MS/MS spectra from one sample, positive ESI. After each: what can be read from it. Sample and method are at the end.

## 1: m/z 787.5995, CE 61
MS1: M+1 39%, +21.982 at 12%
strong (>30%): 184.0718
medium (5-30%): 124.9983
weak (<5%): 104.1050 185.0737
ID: Composition C44H85NO8P+; not identified further. Likely class: Glycerophospholipids. What was isolated is the M+1 isotope of that ion. It comes off at 184 s.

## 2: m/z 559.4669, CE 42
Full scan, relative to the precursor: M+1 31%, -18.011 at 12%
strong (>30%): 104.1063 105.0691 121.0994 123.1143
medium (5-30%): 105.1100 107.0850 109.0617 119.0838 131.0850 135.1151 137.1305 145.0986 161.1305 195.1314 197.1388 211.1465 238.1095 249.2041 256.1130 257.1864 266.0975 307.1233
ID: Fragments with one fitting formula: 161.1305 C12H17+, 135.1151 C10H15+, 107.0850 C8H11+, 105.0691 C8H9+, 104.1063 C5H14NO+. Often a marker: 104.1063 (choline); isomers are possible. It comes off at 175 s.

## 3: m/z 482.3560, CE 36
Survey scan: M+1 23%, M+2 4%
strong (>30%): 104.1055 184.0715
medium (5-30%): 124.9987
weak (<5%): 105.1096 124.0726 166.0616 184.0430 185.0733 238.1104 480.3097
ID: Probably LPC O-16:0, C24H52NO6P, as [M+H]+. It comes off at 289 s.
Annotated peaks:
- 104.1055 = C5H14NO+
- 124.9987 = C2H6O4P+
- 166.0616 = C5H13NO3P+
- 184.0715 = C5H15NO4P+

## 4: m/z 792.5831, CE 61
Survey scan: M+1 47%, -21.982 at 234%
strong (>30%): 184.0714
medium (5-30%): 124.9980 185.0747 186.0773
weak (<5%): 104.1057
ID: C46H83NO7P+; most likely C46H82NO7P as [M+H]+. No structure assigned. It comes off at 137 s.
Annotated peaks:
- 124.9980 = C2H6O4P+
- 184.0714 = C5H15NO4P+

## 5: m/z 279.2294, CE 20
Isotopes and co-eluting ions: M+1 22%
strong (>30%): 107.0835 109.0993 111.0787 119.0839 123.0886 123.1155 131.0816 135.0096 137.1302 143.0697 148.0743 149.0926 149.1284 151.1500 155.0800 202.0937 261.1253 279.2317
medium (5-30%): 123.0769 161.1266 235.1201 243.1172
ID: Composition C18H31O2+; not identified further. It comes off at 175 s.

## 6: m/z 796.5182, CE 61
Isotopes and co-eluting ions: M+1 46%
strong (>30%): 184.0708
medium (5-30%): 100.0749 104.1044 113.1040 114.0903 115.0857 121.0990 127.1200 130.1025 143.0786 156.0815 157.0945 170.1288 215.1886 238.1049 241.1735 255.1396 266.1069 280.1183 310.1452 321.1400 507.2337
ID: Fragments with one fitting formula: 115.0857 C5H11N2O+, 114.0903 C6H12NO+, 100.0749 C5H10NO+. It comes off at 278 s.

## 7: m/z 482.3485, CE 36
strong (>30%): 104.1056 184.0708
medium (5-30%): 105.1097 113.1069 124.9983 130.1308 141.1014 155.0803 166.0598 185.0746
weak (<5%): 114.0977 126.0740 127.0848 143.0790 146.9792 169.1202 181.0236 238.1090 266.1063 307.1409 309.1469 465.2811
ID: Fragments with one fitting formula: 155.0803 C7H11N2O2+, 141.1014 C7H13N2O+, 113.1069 C6H13N2+, 104.1056 C5H14NO+. Often a marker: 104.1056 (choline); isomers are possible. It comes off at 225 s.

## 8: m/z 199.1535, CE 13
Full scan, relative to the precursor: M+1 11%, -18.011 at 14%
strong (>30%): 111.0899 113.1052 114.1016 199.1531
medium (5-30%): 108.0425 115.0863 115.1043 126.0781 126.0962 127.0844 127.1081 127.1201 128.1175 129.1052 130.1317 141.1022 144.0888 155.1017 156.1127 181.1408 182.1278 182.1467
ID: Neutral losses: NH3 to 182.1278. Fragments with one fitting formula: 114.1016 C5H12N3+. It comes off at 309 s.

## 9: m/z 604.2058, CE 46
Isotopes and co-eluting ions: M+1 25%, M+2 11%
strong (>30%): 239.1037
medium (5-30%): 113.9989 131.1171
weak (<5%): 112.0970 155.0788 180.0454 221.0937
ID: Fragments with one fitting formula: 131.1171 C6H15N2O+. Candidate ion formulas, none certain: C18H39N5NaO14S+ (score 0.24, explains 83%). It comes off at 453 s.

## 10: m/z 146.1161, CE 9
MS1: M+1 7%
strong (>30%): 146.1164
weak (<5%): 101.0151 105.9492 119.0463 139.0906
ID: Ion formula probably C7H16NO2+. It comes off at 403 s.

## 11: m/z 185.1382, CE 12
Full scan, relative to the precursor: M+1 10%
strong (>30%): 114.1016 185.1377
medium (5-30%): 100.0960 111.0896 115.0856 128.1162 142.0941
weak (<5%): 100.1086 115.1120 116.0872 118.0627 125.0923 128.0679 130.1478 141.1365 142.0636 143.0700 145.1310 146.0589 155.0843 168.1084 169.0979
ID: Fragments with one fitting formula: 115.0856 C5H11N2O+, 114.1016 C5H12N3+. It comes off at 366 s.

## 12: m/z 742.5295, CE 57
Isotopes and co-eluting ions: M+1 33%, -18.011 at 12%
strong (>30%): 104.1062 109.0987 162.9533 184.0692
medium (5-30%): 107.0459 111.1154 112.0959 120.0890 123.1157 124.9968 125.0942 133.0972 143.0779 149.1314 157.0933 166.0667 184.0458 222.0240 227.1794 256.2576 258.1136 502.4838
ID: Ion formula probably C39H78NNaO8P+. It comes off at 271 s.
Annotated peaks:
- 104.1062 = C5H14NO+
- 107.0459 = C5H8NaO+
- 111.1154 = C8H15+
- 123.1157 = C9H15+
- 125.0942 = C8H13O+
- 149.1314 = C11H17+

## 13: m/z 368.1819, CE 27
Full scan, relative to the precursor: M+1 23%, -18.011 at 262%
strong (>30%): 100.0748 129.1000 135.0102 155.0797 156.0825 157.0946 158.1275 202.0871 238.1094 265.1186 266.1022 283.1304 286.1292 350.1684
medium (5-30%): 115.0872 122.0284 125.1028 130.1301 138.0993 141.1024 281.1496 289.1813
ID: Fragments with one fitting formula: 158.1275 C7H16N3O+, 155.0797 C7H11N2O2+, 100.0748 C5H10NO+. It comes off at 483 s.

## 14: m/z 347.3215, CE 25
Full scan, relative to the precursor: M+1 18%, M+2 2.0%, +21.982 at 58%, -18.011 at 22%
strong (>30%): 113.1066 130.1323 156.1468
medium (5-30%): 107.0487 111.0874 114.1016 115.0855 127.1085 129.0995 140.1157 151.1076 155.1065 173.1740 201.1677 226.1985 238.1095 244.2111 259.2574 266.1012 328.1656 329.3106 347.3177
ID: Neutral losses: H2O to 329.3106. Fragments with one fitting formula: 130.1323 C6H16N3+, 115.0855 C5H11N2O+, 114.1016 C5H12N3+, 113.1066 C6H13N2+, 107.0487 C7H7O+. It comes off at 361 s.

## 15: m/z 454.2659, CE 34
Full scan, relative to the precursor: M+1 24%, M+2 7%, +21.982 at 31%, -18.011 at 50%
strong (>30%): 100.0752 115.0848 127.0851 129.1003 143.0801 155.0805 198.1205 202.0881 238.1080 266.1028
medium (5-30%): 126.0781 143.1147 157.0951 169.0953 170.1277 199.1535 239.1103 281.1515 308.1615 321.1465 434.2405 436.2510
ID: Fragments with one fitting formula: 169.0953 C8H13N2O2+, 155.0805 C7H11N2O2+, 143.0801 C6H11N2O2+, 127.0851 C6H11N2O+, 100.0752 C5H10NO+. It comes off at 389 s.

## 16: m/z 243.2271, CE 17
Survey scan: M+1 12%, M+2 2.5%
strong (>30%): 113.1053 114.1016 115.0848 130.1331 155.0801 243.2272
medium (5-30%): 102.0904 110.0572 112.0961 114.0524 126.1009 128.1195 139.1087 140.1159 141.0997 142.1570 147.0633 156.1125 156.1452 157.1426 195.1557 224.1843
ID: Fragments with one fitting formula: 130.1331 C6H16N3+, 126.1009 C6H12N3+, 114.1016 C5H12N3+. It comes off at 362 s.

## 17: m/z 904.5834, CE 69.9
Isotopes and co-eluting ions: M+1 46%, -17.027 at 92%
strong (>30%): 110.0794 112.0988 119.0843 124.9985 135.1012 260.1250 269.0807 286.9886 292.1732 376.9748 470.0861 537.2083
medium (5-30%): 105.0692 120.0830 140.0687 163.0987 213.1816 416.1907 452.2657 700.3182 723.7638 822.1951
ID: Fragments with one fitting formula: 119.0843 C9H11+, 105.0692 C8H9+. It comes off at 328 s.

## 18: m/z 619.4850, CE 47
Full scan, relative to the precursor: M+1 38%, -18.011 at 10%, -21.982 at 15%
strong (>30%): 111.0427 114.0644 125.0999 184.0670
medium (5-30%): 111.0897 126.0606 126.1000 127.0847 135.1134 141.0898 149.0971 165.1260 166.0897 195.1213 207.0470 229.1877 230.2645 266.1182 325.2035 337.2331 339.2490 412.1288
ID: Fragments with one fitting formula: 165.1260 C11H17O+, 141.0898 C8H13O2+, 111.0427 C6H7O2+. It comes off at 174 s.

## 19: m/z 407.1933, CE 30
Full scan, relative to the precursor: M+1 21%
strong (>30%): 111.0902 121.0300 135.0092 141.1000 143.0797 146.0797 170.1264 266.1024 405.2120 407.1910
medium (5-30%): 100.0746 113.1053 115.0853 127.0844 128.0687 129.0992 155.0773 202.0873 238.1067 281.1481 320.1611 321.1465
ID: Fragments with one fitting formula: 146.0797 C6H12NO3+, 143.0797 C6H11N2O2+, 115.0853 C5H11N2O+, 111.0902 C6H11N2+, 100.0746 C5H10NO+. It comes off at 374 s.

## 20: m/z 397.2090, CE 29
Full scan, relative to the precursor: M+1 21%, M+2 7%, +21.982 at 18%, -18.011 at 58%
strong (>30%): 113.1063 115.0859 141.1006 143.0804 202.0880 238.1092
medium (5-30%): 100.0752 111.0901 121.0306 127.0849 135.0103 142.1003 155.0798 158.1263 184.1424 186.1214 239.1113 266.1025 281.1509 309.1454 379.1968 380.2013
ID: Fragments with one fitting formula: 155.0798 C7H11N2O2+, 143.0804 C6H11N2O2+, 141.1006 C7H13N2O+, 115.0859 C5H11N2O+, 113.1063 C6H13N2+, 111.0901 C6H11N2+, 100.0752 C5H10NO+. It comes off at 379 s.

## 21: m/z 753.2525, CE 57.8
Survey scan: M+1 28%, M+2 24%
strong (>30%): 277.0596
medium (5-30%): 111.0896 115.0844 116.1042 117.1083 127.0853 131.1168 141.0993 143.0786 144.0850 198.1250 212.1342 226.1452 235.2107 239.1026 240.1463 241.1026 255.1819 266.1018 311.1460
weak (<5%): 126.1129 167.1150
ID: Fragments with one fitting formula: 131.1168 C6H15N2O+, 127.0853 C6H11N2O+. It comes off at 447 s.

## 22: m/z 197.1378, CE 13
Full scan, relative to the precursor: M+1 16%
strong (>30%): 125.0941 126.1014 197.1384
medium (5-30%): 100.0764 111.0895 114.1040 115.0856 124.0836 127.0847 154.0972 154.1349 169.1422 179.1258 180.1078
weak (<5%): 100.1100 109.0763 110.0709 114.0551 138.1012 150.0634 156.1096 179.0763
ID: Fragments with one fitting formula: 138.1012 C7H12N3+, 126.1014 C6H12N3+, 115.0856 C5H11N2O+. It comes off at 424 s.

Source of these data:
Organism: Homo sapiens
Acquired on: Agilent 6550 QTOF
Material: follicular fluid
Method: HILIC positive mode
Sample: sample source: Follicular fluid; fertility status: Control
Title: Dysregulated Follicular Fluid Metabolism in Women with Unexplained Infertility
